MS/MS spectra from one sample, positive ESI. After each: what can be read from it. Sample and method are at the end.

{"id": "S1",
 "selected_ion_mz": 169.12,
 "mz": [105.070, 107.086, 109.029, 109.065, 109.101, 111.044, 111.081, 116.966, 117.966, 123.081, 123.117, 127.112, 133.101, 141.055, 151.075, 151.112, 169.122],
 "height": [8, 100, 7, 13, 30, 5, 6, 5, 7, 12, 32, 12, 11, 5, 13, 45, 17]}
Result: Small ions: 127.112 C8H15O+, 123.081 C8H11O+, 111.081 C7H11O+, 109.065 C7H9O+. Formula: undetermined. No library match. tR 2.0 min.

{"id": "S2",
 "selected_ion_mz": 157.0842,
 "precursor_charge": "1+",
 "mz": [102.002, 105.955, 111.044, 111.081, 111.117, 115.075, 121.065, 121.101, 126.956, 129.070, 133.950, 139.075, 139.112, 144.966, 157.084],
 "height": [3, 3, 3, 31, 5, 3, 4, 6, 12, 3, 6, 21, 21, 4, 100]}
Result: Small ions: 115.075 C6H11O2+, 111.044 C6H7O2+. Formula: undetermined. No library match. tR 1.9 min.

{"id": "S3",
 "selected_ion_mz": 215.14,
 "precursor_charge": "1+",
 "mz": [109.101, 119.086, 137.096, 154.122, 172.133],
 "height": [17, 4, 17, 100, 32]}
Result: Small ions: 154.122 C9H16NO+, 137.096 C9H13O+, 109.101 C8H13+. Formula: undetermined. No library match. tR 2.2 min.

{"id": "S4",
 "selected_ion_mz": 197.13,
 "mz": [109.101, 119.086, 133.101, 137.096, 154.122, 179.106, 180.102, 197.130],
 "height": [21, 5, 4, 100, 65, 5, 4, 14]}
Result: Small ions: 154.122 C9H16NO+, 137.096 C9H13O+, 119.086 C9H11+, 109.101 C8H13+. Formula: undetermined. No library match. tR 2.2 min.

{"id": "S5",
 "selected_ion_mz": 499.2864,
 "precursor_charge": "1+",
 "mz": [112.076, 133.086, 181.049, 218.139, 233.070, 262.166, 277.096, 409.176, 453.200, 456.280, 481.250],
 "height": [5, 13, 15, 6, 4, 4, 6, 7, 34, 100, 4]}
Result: Small ions: 133.086 C6H13O3+. Formula: undetermined. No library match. tR 2.3 min.

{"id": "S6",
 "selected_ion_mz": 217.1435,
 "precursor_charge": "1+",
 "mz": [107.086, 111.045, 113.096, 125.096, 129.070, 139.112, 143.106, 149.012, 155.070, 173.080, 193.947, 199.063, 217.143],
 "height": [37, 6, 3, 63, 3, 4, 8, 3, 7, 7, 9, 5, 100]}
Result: Small ions: 143.106 C8H15O2+, 139.112 C9H15O+, 125.096 C8H13O+. Formula: undetermined. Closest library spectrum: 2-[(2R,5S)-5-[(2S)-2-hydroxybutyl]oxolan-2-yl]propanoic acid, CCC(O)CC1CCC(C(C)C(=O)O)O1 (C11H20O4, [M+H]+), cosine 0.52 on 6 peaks; too weak to name it. tR 2.3 min.

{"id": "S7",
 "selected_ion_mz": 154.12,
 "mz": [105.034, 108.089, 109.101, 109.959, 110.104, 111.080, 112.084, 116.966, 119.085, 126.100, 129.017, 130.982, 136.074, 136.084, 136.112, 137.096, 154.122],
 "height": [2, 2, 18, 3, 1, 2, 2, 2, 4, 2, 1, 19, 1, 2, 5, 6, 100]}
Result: Formula: undetermined. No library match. tR 2.1 min.

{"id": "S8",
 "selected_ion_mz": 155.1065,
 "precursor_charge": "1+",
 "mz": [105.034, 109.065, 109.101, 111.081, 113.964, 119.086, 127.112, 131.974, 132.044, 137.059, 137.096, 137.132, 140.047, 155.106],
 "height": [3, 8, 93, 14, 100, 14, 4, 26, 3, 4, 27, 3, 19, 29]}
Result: Small ions: 137.096 C9H13O+, 111.081 C7H11O+, 109.101 C8H13+, 109.065 C7H9O+. Formula: undetermined. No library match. tR 2.2 min.

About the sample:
Listed for the study as a whole: Homo sapiens, Felis catus
Instrument: qExactive
Sample: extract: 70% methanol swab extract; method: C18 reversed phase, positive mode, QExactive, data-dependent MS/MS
Dataset: Fermentation Festival Samples GNPS
